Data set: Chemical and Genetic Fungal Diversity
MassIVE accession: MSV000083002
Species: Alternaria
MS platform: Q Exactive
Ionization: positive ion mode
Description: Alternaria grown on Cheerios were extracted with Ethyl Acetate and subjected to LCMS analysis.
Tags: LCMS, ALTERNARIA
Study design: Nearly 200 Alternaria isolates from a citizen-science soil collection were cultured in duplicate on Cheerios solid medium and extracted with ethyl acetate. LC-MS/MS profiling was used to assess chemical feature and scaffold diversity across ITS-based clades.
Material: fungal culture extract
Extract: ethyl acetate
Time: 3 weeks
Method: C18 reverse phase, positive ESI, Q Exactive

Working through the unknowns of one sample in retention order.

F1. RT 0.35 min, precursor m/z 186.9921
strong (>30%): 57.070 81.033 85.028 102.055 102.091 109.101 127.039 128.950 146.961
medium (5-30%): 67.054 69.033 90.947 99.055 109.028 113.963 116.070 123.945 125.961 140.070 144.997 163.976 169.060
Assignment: By mass alone: 109.028 C6H5O2+.

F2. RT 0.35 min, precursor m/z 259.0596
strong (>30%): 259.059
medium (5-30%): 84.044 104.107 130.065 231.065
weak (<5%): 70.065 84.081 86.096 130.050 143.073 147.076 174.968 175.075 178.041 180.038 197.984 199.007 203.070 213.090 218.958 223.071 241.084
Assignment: Neutral losses: CO to 231.065. By mass alone: 147.076 C5H11N2O3+, 130.050 C5H8NO3+, 104.107 C5H14NO+, 84.081 C5H10N+, 84.044 C4H6NO+, 70.065 C4H8N+.

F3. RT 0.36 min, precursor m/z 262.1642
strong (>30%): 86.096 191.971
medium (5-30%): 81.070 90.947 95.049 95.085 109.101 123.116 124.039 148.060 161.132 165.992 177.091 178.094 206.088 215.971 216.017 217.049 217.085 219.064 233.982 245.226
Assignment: Ion formula probably C12H24NO5+. A better scan would help confirm this.

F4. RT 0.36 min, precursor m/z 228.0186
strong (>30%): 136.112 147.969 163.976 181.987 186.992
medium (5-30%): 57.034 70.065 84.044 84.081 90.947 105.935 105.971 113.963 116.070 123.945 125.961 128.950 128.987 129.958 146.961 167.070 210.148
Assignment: Likely inorganic or metal-containing ion.

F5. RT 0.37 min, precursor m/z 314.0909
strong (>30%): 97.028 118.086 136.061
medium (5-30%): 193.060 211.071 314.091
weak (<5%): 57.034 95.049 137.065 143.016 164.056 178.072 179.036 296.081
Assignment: Tentatively 5'-Deoxy-5'-(methylsulfinyl)adenosine, C[S+]([O-])CC1OC(n2cnc3c(N)ncnc32)C(O)C1O or a related isomer (C11H15N5O4S, [M+H]+). Class: 5'-deoxyribonucleosides.
Structure candidates for C11H15N5O4S [M+H]+, most likely first: 5'-Deoxy-5'-(methylsulfinyl)adenosine, C[S+]([O-])CC1OC(n2cnc3c(N)ncnc32)C(O)C1O 0.24; something else 0.76
Peak formulas, by exact mass: 314.091 C11H16N5O4S+ precursor; 211.071 C9H11N2O4+; 193.060 C9H9N2O3+; 164.056 C6H6N5O+; 143.016 C6H7O2S+; 136.061 C5H6N5+; 118.086 C5H12NO2+; 97.028 C5H5O2+

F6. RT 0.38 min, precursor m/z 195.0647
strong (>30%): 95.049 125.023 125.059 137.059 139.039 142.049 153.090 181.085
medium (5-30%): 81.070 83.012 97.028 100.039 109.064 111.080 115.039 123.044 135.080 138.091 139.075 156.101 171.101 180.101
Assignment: C10H11O4+; most likely C10H10O4 as [M+H]+. No structure assigned.
Peak formulas, by exact mass: 139.075 C8H11O2+ (loss of C2O2); 139.039 C7H7O3+ (loss of C3H4O); 137.059 C8H9O2+ (loss of C2H2O2); 125.059 C7H9O2+ (loss of C3H2O2); 125.023 C6H5O3+ (loss of C4H6O); 123.044 C7H7O2+ (loss of C3H4O2); 115.039 C5H7O3+ (loss of C5H4O); 111.080 C7H11O+ (loss of C3O3); 109.064 C7H9O+ (loss of C3H2O3); 97.028 C5H5O2+ (loss of C5H6O2); 95.049 C6H7O+; 83.012 C4H3O2+; 81.070 C6H9+

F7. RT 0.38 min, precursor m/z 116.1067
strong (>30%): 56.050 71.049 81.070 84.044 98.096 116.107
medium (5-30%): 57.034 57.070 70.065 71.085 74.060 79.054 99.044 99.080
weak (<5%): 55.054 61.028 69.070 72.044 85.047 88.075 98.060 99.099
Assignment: The ion is C6H14NO+. May be an in-source fragment.
Peak formulas, by exact mass: 116.107 C6H14NO+ precursor; 99.080 C6H11O+ (loss of NH3); 98.096 C6H12N+ (loss of H2O); 81.070 C6H9+ (loss of H2O + NH3); 74.060 C3H8NO+ (loss of C3H6); 71.085 C5H11+ (loss of CH3NO); 71.049 C4H7O+ (loss of C2H7N); 70.065 C4H8N+ (loss of C2H6O); 69.070 C5H9+ (loss of CH5NO); 57.070 C4H9+ (loss of C2H5NO); 57.034 C3H5O+ (loss of C3H9N); 56.050 C3H6N+ (loss of C3H8O)

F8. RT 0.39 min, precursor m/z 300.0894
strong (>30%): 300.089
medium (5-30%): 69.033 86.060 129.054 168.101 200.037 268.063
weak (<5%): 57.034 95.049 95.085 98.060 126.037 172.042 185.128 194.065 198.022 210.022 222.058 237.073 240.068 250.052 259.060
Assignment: Ranked ion formulas (unconfirmed): C13H18NO5S+ 0.89. Top candidate: [M+H]+ of C13H17NO5S. Under C13H18NO5S+: fragments: 268.063 C12H14NO4S+, 250.052 C12H12NO3S+, 240.068 C11H14NO3S+, 222.058 C11H12NO2S+, 210.022 C9H8NO3S+, 200.037 C8H10NO3S+, 198.022 C8H8NO3S+, 172.042 C7H10NO2S+, 168.101 C9H14NO2+, 129.054 C6H9O3+, 126.037 C6H8NS+, 98.060 C5H8NO+, 95.085 C7H11+, 95.049 C6H7O+, 86.060 C4H8NO+, 69.033 C4H5O+, 57.034 C3H5O+. Neutral losses: CH4O to 268.063.

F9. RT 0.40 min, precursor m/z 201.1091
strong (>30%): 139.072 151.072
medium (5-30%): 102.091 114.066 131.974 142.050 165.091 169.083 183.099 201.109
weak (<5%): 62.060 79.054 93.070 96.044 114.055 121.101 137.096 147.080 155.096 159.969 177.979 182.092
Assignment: C6H13N6O2+; most likely C6H12N6O2 as [M+H]+. No structure assigned. A better scan would help confirm this.
Structure candidates for C6H12N6O2 [M+H]+, most likely first: COCNc1nc(N)nc(NCO)n1 0.17; something else 0.83
Peak formulas, by exact mass: 201.109 C6H13N6O2+ precursor; 183.099 C6H11N6O+ (loss of H2O); 114.066 C4H8N3O+ (loss of C2H5N3O)

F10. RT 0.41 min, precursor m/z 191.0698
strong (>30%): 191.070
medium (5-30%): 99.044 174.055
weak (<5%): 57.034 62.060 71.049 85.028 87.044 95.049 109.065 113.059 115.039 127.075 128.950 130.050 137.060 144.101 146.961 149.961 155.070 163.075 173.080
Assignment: Ion formula probably C11H11O3+.

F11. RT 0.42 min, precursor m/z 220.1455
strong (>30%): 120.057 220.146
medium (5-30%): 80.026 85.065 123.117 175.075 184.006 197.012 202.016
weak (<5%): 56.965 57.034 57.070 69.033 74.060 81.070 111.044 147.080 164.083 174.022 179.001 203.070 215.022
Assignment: C11H23ClNO+; most likely C11H22ClNO as [M+H]+. No structure assigned.
Structure candidates for C11H22ClNO [M+H]+, most likely first: CC1(C)CC(O)CC(C)(C)N1CCCl (in silico) 0.13; something else 0.87
Peak formulas, by exact mass: 220.146 C11H23ClNO+ precursor; 164.083 C7H15ClNO+ (loss of C4H8); 123.117 C9H15+ (loss of C2H8ClNO); 120.057 C5H11ClN+; 85.065 C5H9O+; 80.026 C2H7ClN+; 74.060 C3H8NO+; 57.070 C4H9+; 57.034 C3H5O+

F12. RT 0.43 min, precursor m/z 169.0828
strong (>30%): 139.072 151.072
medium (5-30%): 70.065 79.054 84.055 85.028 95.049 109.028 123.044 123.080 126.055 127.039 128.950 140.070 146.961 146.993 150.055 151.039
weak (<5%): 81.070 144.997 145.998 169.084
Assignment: Ion formula probably C5H9N6O+. Another ion of the same compound would help confirm this.
Peak formulas, by exact mass: 169.084 C5H9N6O+ precursor; 84.055 C3H6N3+ (loss of C2H3N3O)

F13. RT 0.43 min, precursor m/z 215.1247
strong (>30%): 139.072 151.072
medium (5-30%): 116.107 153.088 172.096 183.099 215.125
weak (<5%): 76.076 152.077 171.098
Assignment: [M+H]+ of C7H14N6O2; best candidate, uncertain: 2-N,4-N-bis(methoxymethyl)-1,3,5-triazine-2,4,6-triamine, COCNc1nc(N)nc(NCOC)n1.
Structure candidates for C7H14N6O2 [M+H]+, most likely first: 2-N,4-N-bis(methoxymethyl)-1,3,5-triazine-2,4,6-triamine, COCNc1nc(N)nc(NCOC)n1 0.67; 2-N,2-N-bis(methoxymethyl)-1,3,5-triazine-2,4,6-triamine, COCN(COC)c1nc(N)nc(N)n1 0.10; something else 0.23
Peak formulas, by exact mass: 215.125 C7H15N6O2+ precursor; 183.099 C6H11N6O+ (loss of CH4O); 76.076 C3H10NO+

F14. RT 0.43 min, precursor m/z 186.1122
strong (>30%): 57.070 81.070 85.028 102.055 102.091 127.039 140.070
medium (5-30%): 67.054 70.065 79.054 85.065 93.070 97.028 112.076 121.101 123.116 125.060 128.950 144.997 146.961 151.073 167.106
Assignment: C9H16NO3+; most likely C9H15NO3 as [M+H]+. No structure assigned.
Structure candidates for C9H15NO3 [M+H]+, most likely first: CC(=O)CC(=O)NC(=O)CC(C)C (in silico) 0.07; 2-methyl-N-(3-oxobutanoyl)butanamide, CCC(C)C(=O)NC(=O)CC(C)=O 0.06; N-(3-oxobutanoyl)pentanamide, CCCCC(=O)NC(=O)CC(C)=O 0.04; something else 0.83
Peak formulas, by exact mass: 140.070 C7H10NO2+ (loss of C2H6O); 127.039 C6H7O3+ (loss of C3H9N); 125.060 C7H9O2+ (loss of C2H7NO); 112.076 C6H10NO+ (loss of C3H6O2); 102.091 C5H12NO+ (loss of C4H4O2); 102.055 C4H8NO2+ (loss of C5H8O); 97.028 C5H5O2+ (loss of C4H11NO); 93.070 C7H9+ (loss of C2H7NO3); 85.065 C5H9O+; 85.028 C4H5O2+; 81.070 C6H9+; 79.054 C6H7+; 70.065 C4H8N+; 67.054 C5H7+; 57.070 C4H9+

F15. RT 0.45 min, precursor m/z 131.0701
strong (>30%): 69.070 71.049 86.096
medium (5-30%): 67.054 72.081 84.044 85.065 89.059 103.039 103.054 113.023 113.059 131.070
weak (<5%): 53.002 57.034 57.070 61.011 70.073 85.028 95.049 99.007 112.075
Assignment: Neutral losses: H2O to 113.059, C2H4O2 to 71.049. By mass alone: 113.059 C6H9O2+, 103.039 C4H7O3+, 89.059 C4H9O2+, 85.065 C5H9O+, 84.044 C4H6NO+, 71.049 C4H7O+, 69.070 C5H9+, 67.054 C5H7+.

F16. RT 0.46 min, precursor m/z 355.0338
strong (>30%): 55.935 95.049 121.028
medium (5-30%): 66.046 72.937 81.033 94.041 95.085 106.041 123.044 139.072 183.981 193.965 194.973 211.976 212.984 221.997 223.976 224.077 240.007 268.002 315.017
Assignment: By mass alone: 123.044 C7H7O2+, 95.085 C7H11+, 95.049 C6H7O+, 81.033 C5H5O+.

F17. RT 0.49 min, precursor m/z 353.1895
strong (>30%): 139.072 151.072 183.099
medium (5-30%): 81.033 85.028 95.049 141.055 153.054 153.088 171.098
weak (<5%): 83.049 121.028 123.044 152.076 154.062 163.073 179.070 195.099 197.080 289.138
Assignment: By mass alone: 153.054 C8H9O3+, 141.055 C7H9O3+, 95.049 C6H7O+, 85.028 C4H5O2+, 81.033 C5H5O+.

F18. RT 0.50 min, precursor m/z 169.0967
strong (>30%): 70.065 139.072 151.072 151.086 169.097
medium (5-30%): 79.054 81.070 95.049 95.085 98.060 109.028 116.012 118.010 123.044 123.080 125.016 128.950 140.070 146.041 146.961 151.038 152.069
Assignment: Ion formula probably C8H13N2O2+.

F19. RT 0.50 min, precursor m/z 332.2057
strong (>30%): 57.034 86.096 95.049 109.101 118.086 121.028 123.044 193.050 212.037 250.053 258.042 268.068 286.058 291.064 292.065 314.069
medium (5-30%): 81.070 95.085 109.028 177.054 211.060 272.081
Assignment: Ion formula probably C16H30NO6+. A better scan would help confirm this.
Peak formulas, by exact mass: 177.054 C10H9O3+; 123.044 C7H7O2+; 121.028 C7H5O2+; 109.101 C8H13+; 109.028 C6H5O2+; 95.085 C7H11+; 95.049 C6H7O+; 81.070 C6H9+; 57.034 C3H5O+

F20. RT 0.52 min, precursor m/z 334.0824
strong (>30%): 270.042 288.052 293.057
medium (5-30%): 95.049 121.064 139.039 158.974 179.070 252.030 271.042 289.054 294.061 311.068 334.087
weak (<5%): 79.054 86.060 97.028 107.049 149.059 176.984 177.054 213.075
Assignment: By mass alone: 139.039 C7H7O3+, 121.064 C8H9O+, 95.049 C6H7O+.

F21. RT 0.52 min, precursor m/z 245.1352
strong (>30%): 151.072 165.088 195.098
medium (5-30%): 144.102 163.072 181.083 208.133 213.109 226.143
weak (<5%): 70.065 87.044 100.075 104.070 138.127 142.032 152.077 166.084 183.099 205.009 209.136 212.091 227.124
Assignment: Ion formula probably C8H17N6O3+. A better scan would help confirm this.
Structure candidates for C8H16N6O3 [M+H]+, most likely first: COCNc1nc(NCO)nc(NCOC)n1 0.21; COCN(COC)c1nc(N)nc(NCO)n1 0.10; something else 0.69
Peak formulas, by exact mass: 227.124 C8H15N6O2+ (loss of H2O); 213.109 C7H13N6O2+ (loss of CH4O); 195.098 C7H11N6O+ (loss of CH6O2); 183.099 C6H11N6O+ (loss of C2H6O2); 181.083 C6H9N6O+ (loss of C2H8O2); 165.088 C6H9N6+ (loss of C2H8O3); 163.072 C6H7N6+ (loss of C2H10O3); 104.070 C4H10NO2+; 87.044 C4H7O2+

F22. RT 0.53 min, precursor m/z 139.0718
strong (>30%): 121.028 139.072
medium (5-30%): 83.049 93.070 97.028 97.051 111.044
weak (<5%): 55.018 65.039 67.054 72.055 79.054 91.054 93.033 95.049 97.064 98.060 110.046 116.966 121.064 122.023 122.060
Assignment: The ion is C4H7N6+. A better scan would help confirm this.
